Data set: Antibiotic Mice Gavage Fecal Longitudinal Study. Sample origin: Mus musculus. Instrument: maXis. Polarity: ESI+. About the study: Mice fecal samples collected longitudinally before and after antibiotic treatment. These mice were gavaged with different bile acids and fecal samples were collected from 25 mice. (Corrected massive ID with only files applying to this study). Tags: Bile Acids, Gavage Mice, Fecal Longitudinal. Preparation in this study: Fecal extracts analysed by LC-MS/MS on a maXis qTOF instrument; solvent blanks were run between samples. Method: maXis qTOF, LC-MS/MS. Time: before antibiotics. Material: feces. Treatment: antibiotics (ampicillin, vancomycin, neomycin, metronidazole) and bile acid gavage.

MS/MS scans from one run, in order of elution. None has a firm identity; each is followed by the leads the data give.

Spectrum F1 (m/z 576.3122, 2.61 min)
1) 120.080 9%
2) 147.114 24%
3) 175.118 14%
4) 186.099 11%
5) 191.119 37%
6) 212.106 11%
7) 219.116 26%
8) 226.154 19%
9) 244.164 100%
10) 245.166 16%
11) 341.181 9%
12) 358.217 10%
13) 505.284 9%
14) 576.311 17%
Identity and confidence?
Small ions: 120.080 C8H10N+.

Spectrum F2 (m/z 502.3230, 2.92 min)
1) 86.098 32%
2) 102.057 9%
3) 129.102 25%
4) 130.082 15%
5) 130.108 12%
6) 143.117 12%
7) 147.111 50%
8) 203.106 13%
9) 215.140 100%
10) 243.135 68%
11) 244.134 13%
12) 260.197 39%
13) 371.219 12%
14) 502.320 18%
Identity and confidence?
C23H44N5O7+; most likely C23H43N5O7 as [M+H]+. No structure assigned. Class: Polypeptides. Confidence 0.89.
Assigned peaks: m/z 129.102 C6H13N2O+; m/z 143.117 C7H15N2O+; m/z 203.106 C13H15O2+; m/z 215.140 C10H19N2O3+; m/z 243.135 C14H17N3O+•; m/z 244.134 C15H18NO2+; m/z 260.197 C12H26N3O3+; m/z 502.320 precursor

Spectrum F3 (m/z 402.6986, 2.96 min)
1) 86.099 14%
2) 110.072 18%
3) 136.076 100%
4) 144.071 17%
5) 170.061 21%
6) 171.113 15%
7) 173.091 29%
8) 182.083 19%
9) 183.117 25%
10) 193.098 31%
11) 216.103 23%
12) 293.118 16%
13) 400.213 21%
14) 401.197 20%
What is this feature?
Small ions: 173.091 C7H13N2O3+, 136.076 C8H10NO+.

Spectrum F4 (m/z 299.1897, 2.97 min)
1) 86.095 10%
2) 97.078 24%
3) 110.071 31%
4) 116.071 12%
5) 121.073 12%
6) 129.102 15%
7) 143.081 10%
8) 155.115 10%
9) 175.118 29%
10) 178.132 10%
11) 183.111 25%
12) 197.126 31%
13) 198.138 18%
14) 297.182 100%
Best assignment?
Not annotated.

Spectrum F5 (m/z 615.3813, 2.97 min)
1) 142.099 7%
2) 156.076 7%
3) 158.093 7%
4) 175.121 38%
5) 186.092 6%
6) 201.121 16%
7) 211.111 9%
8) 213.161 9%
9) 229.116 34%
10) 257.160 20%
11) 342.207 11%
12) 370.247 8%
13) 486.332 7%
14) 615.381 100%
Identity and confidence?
Small ions: 156.076 C6H10N3O2+.

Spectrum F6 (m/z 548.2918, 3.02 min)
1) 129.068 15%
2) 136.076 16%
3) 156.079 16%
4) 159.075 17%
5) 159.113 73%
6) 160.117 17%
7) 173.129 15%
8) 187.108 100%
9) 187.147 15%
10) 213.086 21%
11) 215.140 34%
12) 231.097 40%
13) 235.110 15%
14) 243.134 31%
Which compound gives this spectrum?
Small ions: 136.076 C8H10NO+.

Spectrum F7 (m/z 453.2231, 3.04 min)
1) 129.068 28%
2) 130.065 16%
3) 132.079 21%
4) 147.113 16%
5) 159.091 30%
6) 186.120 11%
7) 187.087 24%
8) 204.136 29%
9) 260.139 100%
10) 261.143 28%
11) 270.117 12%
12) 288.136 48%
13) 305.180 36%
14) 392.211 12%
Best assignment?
Small ions: 147.113 C6H15N2O2+, 130.065 C9H8N+.

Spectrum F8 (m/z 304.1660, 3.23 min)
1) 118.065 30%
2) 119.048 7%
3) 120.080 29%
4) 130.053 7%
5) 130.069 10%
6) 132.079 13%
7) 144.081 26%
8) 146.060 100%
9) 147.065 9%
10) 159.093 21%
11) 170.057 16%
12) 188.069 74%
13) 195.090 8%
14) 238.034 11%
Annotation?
Small ions: 144.081 C10H10N+, 120.080 C8H10N+, 118.065 C8H8N+.

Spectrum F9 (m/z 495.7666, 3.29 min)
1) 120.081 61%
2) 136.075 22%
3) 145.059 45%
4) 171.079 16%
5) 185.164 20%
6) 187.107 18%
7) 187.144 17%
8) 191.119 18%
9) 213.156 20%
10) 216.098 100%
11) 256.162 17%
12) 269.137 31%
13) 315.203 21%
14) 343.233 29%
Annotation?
Small ions: 120.081 C8H10N+.

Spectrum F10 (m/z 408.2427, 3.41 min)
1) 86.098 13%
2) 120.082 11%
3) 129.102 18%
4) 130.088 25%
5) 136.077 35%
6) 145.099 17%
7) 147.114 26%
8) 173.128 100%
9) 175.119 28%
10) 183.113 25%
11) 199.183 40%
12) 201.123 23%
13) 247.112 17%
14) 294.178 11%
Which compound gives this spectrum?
Small ions: 129.102 C6H13N2O+.

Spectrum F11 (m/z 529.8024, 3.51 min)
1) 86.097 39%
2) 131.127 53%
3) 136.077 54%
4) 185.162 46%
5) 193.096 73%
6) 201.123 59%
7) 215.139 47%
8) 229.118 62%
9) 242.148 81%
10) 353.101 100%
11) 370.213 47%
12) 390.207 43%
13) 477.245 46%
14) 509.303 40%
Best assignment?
Small ions: 86.097 C5H12N+.

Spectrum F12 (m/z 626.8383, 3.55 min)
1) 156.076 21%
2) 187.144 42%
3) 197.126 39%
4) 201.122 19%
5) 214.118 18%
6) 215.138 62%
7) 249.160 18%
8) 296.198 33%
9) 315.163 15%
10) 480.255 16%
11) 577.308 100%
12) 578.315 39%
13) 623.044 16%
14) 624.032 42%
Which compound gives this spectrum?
Small ions: 156.076 C6H10N3O2+.

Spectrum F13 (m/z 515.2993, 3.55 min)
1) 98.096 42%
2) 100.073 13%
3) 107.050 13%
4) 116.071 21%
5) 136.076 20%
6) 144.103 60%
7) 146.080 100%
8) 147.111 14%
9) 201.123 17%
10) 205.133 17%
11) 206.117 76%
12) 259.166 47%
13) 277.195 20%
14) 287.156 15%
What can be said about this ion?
Small ions: 146.080 C6H12NO3+, 136.076 C8H10NO+, 116.071 C5H10NO2+, 98.096 C6H12N+.

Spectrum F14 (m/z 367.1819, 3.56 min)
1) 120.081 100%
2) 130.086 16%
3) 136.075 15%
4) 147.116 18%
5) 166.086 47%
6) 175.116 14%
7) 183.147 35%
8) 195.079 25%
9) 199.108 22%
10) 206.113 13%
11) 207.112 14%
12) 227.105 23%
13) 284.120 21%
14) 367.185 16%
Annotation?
Small ions: 147.116 C11H15+, 120.081 C8H10N+.

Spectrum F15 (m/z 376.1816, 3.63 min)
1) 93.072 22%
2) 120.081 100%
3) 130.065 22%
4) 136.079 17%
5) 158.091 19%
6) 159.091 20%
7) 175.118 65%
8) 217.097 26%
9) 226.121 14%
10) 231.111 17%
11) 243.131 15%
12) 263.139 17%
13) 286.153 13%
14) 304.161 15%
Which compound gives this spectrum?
Small ions: 159.091 C10H11N2+, 130.065 C9H8N+, 120.081 C8H10N+.

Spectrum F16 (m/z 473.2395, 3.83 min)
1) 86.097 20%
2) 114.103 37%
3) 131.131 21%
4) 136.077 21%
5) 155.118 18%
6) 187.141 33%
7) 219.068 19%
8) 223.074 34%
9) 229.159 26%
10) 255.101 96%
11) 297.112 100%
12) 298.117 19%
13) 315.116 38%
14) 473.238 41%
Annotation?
Tentative composition C24H33N4O6+. This ion alone may not settle the call. Confidence 0.56.
Assigned peaks: m/z 86.097 C5H12N+; m/z 155.118 C8H15N2O+; m/z 219.068 C15H9NO+•; m/z 223.074 C15H11O2+; m/z 229.159 C16H21O+; m/z 255.101 C16H15O3+; m/z 297.112 C18H17O4+; m/z 473.238 precursor

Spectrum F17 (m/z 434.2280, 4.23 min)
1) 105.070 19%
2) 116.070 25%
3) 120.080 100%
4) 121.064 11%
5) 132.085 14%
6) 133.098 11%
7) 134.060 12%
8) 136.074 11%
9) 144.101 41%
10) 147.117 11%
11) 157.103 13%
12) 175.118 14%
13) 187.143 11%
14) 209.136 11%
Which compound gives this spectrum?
Small ions: 147.117 C11H15+, 120.080 C8H10N+, 116.070 C5H10NO2+, 105.070 C8H9+.

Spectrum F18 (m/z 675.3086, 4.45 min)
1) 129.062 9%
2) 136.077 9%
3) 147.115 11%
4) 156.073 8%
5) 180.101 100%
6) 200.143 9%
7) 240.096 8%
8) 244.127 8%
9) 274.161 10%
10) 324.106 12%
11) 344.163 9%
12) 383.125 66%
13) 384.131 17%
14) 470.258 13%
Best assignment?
Unknown.

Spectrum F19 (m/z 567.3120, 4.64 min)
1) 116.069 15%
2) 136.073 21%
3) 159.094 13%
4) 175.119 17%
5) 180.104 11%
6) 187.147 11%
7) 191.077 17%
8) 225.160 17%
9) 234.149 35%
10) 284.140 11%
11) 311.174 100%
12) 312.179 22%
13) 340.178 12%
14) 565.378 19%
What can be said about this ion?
Unknown.

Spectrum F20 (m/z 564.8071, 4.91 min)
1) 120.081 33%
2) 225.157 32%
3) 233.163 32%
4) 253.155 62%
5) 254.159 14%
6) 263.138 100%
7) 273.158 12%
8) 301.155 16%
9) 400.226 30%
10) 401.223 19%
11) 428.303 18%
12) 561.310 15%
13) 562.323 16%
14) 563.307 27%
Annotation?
Small ions: 120.081 C8H10N+.

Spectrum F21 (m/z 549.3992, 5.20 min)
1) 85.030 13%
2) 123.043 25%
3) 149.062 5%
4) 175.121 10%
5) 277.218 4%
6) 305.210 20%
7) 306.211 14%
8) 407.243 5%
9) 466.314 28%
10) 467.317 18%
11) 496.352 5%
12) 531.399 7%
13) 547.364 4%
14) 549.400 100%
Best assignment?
Unknown.

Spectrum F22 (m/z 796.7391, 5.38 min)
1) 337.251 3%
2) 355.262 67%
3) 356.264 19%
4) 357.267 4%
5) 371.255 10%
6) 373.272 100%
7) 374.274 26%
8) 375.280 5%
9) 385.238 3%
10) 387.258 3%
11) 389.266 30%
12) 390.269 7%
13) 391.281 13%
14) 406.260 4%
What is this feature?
Tentative composition C49H98NO6+. Confidence 0.56.
Assigned peaks: m/z 355.262 C24H35O2+; m/z 373.272 C24H37O3+; m/z 391.281 C24H39O4+

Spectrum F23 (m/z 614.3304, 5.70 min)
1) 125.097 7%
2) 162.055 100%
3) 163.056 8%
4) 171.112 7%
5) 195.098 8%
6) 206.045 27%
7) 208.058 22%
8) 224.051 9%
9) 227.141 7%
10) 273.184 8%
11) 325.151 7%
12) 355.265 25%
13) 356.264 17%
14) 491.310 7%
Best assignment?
Small ions: 125.097 C8H13O+.

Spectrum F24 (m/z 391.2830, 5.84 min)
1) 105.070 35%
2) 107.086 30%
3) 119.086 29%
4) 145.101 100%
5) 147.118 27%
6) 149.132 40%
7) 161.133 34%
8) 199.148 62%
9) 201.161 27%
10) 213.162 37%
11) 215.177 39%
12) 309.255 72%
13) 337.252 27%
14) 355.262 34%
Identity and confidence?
[M+H]+ of C24H38O4; best candidate, uncertain: 12-Ketolithocholic acid, CC(CCC(=O)O)C1CCC2C3CCC4CC(O)CCC4(C)C3CC(=O)C12C. Class: Steroids and steroid derivatives. Confidence 0.55.
Assigned peaks: m/z 105.070 C8H9+; m/z 107.086 C8H11+; m/z 119.086 C9H11+; m/z 145.101 C11H13+; m/z 149.132 C11H17+; m/z 161.133 C12H17+; m/z 199.148 C15H19+; m/z 213.162 C16H21+; m/z 337.252 C24H33O+ loss of 3 H2O; m/z 355.262 C24H35O2+ loss of 2 H2O
Candidates for C24H38O4 [M+H]+, with the chance of each: 12-Ketolithocholic acid, CC(CCC(=O)O)C1CCC2C3CCC4CC(O)CCC4(C)C3CC(=O)C12C: 0.55; CC(CC(O)C(=O)O)C1CCC2C3CCC4CCCCC4(C)C3CC(=O)C12C: 0.05; 7beta-Hydroxy-12-oxo-5beta-cholan-24-oic Acid, CC(CCC(=O)O)C1CCC2C3C(O)CC4CCCCC4(C)C3CC(=O)C12C: 0.04; something else: 0.36

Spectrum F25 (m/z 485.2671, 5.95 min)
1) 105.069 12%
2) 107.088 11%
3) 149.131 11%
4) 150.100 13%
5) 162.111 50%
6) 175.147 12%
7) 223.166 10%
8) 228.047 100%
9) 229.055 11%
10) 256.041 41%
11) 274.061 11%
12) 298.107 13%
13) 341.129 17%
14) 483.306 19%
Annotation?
Small ions: 105.069 C8H9+.

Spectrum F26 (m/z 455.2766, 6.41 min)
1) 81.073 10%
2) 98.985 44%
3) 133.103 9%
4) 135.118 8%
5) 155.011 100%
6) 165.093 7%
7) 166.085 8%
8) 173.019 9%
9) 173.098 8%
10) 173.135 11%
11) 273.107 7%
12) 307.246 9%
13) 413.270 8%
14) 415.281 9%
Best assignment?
Not annotated.

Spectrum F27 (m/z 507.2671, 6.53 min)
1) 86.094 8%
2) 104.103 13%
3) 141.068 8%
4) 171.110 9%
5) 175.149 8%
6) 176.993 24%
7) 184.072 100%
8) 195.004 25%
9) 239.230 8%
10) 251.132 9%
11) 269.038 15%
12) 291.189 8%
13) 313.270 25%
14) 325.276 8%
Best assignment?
No confident match or formula.

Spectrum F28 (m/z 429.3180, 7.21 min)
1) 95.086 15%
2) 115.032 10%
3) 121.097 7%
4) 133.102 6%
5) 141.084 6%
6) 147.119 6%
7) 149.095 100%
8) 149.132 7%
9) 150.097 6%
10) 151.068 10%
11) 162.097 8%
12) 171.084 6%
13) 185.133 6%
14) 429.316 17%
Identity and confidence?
Small ions: 149.132 C11H17+, 95.086 C7H11+.

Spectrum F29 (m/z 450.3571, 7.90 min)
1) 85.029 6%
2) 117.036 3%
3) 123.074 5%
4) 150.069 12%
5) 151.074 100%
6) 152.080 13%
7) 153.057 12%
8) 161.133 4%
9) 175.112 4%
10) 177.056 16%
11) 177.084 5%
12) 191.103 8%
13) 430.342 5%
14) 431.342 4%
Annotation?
Tentative composition C27H48NO4+. Some main peaks are unassigned, so the spectrum may be mixed.
